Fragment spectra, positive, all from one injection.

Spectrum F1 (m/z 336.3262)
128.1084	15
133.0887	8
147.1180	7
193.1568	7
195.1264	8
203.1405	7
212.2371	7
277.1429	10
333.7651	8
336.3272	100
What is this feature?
Best ion formula, uncertain: C22H42NO+. A better scan would help confirm this. RT = 490 s

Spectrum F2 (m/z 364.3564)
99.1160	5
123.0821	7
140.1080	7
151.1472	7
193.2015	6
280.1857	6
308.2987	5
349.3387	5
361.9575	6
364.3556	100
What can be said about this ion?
Best ion formula, uncertain: C24H46NO+. RT = 519 s

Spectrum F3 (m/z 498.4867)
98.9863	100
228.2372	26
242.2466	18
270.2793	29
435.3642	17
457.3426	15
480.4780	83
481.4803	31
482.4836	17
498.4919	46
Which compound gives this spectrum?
Best ion formula, uncertain: C31H64NO3+. Much of the strong signal is not assigned to this ion. RT = 545 s

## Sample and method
Species: Homo sapiens
MS platform: maXis
Study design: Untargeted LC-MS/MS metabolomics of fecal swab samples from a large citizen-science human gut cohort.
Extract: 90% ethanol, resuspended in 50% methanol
Clinical group: healthy
Material: feces
Project: AmericanGut3K dataset
